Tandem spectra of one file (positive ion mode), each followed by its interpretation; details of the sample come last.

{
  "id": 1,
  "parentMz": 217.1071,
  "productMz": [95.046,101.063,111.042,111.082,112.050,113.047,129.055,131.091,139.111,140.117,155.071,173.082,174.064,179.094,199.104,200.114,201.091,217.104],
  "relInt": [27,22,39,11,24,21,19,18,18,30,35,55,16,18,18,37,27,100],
  "annotation": ["","","","C7H11O+","C4H6N3O+","","","C4H11N4O+ loss of C5H3Na","","C7H14N3+ loss of C2NNaO","","","C7H9N3NaO+ loss of C2H5N","C8H11N4O+ loss of CH3Na","","","","C9H14N4NaO+ precursor"]
}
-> Best ion formula, uncertain: C9H14N4NaO+. (p = 0.63). RT 171 s.

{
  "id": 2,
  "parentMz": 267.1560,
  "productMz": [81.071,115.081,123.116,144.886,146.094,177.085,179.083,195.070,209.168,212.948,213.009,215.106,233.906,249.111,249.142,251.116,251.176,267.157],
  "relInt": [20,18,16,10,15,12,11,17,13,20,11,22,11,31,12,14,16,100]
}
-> Best ion formula, uncertain: C13H24NaO4+. This ion alone may not settle the call. Some main peaks are unassigned, so the spectrum may be mixed. RT 172 s.

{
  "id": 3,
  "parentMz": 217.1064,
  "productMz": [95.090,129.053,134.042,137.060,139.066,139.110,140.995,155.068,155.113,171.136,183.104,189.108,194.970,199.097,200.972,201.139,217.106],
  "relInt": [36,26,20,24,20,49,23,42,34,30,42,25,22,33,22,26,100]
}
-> Ion formula C10H17O5+; adduct and structure open. This scan alone may not settle the call. Some main peaks are unassigned, so the spectrum may be mixed. RT 172 s.

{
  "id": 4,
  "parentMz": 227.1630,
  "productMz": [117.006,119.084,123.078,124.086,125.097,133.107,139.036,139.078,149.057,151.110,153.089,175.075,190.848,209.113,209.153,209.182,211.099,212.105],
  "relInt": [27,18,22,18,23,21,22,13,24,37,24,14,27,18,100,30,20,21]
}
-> Best ion formula, uncertain: C13H23O3+. This scan alone may not settle the call. RT 173 s.

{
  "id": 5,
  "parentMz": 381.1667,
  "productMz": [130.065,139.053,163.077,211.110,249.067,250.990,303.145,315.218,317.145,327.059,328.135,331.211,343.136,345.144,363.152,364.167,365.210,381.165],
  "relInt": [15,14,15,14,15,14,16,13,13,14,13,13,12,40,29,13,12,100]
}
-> Best ion formula, uncertain: C18H25N2O7+. The call may need more than this one scan. RT 173 s.

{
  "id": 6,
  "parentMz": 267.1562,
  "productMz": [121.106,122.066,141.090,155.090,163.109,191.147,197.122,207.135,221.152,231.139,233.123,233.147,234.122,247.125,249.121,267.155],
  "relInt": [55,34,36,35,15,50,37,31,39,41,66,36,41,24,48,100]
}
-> Best ion formula, uncertain: C13H24NaO4+. This ion alone may not settle the call. Some main peaks are unassigned, so the spectrum may be mixed. RT 174 s.

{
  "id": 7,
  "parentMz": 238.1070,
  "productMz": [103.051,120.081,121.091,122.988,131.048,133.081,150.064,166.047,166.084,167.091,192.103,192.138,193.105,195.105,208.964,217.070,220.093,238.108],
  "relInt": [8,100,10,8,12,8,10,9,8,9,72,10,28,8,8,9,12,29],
  "annotation": ["","C8H10N+","","","C9H7O+","","","","","","C11H14NO2+ loss of CH2O2","","","","","","","C12H16NO4+ precursor"]
}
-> Tentatively N-lactoyl-phenylalanine, CC(O)C(=O)NC(Cc1ccccc1)C(=O)O or a related isomer (C12H15NO4, [M+H]+). Class: Carboxylic acids and derivatives. (p = 0.58). RT 175 s.
Chance of each structure for C12H15NO4 [M+H]+: N-lactoyl-phenylalanine, CC(O)C(=O)NC(Cc1ccccc1)C(=O)O: 0.41 | 2-[(2-methoxyacetyl)amino]-3-phenylpropanoic acid, COCC(=O)NC(Cc1ccccc1)C(=O)O: 0.08 | none of these: 0.51

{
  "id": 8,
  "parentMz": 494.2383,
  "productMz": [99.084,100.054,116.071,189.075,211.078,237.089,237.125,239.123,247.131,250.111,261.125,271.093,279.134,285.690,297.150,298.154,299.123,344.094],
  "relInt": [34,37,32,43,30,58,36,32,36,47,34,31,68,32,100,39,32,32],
  "annotation": ["","","","C8H13O5+","","C16H13O2+","C17H17O+","","C15H19O3+","","C19H17O+","","","","C19H21O3+","","",""]
}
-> Best ion formula, uncertain: C25H36NO9+. This scan alone may not settle the call. (p = 0.79). RT 175 s.

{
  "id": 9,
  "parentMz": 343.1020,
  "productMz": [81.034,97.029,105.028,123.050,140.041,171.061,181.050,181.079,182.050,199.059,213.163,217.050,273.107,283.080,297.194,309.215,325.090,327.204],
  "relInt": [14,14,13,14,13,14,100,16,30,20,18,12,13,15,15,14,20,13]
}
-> Best ion formula, uncertain: C15H19O9+. Some main peaks are unassigned, so the spectrum may be mixed. RT 176 s.

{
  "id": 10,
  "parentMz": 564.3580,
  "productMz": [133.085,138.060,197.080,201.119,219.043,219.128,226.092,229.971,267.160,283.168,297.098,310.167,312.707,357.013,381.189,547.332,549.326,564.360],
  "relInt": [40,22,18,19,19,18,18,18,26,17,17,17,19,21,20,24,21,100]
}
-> Best ion formula, uncertain: C24H54NO13+. This scan alone may not settle the call. RT 177 s.

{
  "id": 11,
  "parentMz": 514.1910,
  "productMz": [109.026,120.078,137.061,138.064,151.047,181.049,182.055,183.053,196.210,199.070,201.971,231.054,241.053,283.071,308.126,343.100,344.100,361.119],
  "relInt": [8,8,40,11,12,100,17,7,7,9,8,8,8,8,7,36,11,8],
  "annotation": ["","","C8H9O2+","","","C9H9O4+","","","","","","","","","","C15H19O9+","C14H18NO9+",""]
}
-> Best ion formula, uncertain: C23H32NO12+. (p = 0.82). RT 177 s.

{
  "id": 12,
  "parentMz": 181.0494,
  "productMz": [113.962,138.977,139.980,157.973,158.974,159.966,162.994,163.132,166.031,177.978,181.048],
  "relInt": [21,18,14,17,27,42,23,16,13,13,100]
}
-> Best ion formula, uncertain: C9H9O4+. This scan alone may not settle the call. Some main peaks are unassigned, so the spectrum may be mixed. RT 178 s.

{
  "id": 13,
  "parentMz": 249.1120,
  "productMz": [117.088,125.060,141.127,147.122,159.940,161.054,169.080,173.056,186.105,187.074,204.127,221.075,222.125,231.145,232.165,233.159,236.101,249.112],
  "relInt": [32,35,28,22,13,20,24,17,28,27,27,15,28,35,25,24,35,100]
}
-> Best ion formula, uncertain: C14H17O4+. This scan alone may not settle the call. Some main peaks are unassigned, so the spectrum may be mixed. RT 178 s.

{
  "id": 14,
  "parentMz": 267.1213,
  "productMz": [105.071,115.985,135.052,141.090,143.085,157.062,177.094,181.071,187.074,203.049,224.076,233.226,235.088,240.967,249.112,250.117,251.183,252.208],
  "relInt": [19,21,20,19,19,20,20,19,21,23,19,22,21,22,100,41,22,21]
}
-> Best ion formula, uncertain: C14H19O5+. This scan alone may not settle the call. Some main peaks are unassigned, so the spectrum may be mixed. RT 178 s.

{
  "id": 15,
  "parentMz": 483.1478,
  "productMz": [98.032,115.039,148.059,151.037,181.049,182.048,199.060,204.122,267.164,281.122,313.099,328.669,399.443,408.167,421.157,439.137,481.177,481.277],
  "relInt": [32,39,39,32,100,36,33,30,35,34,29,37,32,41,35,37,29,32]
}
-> Ion formula C22H27O12+; adduct and structure open. This scan alone may not settle the call. Some main peaks are unassigned, so the spectrum may be mixed. RT 178 s.

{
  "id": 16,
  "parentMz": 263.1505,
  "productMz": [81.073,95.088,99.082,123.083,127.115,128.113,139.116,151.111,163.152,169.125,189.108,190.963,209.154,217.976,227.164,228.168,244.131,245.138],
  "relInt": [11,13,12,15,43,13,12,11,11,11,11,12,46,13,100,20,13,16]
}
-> Ion formula C12H23O6+; adduct and structure open. This scan alone may not settle the call. Some main peaks are unassigned, so the spectrum may be mixed. RT 180 s.

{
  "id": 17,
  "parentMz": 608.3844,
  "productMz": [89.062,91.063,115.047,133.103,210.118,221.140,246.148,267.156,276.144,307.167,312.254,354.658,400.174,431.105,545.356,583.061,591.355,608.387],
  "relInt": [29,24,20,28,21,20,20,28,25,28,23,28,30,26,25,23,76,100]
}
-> Best ion formula, uncertain: C26H58NO14+. This scan alone may not settle the call. RT 181 s.

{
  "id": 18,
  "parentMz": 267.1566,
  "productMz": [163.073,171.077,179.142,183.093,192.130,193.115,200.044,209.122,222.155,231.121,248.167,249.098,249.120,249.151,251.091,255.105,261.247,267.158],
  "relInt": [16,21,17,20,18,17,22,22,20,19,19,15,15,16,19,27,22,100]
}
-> Best ion formula, uncertain: C15H23O4+. This scan alone may not settle the call. Some main peaks are unassigned, so the spectrum may be mixed. RT 182 s.

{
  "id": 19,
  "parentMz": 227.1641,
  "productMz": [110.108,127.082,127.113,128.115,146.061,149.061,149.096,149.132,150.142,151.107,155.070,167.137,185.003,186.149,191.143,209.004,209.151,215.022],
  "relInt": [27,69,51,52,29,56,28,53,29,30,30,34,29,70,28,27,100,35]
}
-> Best ion formula, uncertain: C13H23O3+. Some main peaks are unassigned, so the spectrum may be mixed. RT 182 s.

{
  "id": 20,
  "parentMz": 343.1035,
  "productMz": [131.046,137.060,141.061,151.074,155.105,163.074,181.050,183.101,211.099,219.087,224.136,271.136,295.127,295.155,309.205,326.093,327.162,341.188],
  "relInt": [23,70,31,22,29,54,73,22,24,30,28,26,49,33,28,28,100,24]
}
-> Best ion formula, uncertain: C15H19O9+. Possibly formed in the source. Some main peaks are unassigned, so the spectrum may be mixed. RT 183 s.

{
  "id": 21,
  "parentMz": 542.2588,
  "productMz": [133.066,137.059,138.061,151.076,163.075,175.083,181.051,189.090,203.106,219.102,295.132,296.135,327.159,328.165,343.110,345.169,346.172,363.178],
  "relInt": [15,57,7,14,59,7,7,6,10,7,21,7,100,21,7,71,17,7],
  "annotation": ["C9H9O+","C8H9O2+","","C9H11O2+","C10H11O2+","","C9H9O4+","C12H13O2+","C13H15O2+","C13H15O3+","C19H19O3+","","","","","C20H25O5+","","C20H27O6+"]
}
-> Ion formula C26H40NO11+; adduct and structure open. Class: Lignan glycosides. (p = 0.99). RT 184 s.

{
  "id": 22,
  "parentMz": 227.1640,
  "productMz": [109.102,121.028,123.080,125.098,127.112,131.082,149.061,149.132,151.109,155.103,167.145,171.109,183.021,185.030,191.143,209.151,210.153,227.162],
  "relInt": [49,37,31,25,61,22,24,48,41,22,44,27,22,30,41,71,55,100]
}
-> Ion formula C13H23O3+; adduct and structure open. RT 185 s.

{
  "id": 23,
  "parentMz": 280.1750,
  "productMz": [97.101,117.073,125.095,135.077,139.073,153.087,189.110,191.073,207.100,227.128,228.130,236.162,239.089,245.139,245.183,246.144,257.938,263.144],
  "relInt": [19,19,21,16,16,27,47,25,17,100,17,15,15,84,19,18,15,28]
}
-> Likely the lipid MG 9:1;O2 (C12H22O6, [M+NH4]+). Some main peaks are unassigned, so the spectrum may be mixed. RT 186 s.

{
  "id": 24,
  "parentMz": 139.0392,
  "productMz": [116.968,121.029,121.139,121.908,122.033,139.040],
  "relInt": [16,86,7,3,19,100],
  "annotation": ["","C7H5O2+ loss of H2O","","","","C7H7O3+ precursor"]
}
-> Tentatively Salicylic acid, O=C(O)c1ccccc1O (C7H6O3, [M+H]+). This scan alone may not settle the call. (p = 0.64). RT 187 s.
Chance of each structure for C7H6O3 [M+H]+: Salicylic acid, O=C(O)c1ccccc1O: 0.64 | 4-oxocyclohexa-2,5-diene-1-carboxylic acid, O=C1C=CC(C(=O)O)C=C1: 0.06 | none of these: 0.30

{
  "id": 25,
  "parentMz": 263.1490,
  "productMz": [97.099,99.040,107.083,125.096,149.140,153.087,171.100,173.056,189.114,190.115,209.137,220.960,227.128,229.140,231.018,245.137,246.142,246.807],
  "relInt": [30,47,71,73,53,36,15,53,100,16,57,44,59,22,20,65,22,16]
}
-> Best ion formula, uncertain: C12H23O6+. Some main peaks are unassigned, so the spectrum may be mixed. RT 187 s.

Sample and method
Organism: Homo sapiens
Mass spectrometer: maXis
Study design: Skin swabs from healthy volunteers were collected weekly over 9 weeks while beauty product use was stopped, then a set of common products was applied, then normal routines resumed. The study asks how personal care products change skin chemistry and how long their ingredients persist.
Clinical group: healthy
Material: skin swab, Foot
Method: C18 positive ESI, maXis Q-TOF
Time: week 5.5
Treatment: common beauty products applied
Title: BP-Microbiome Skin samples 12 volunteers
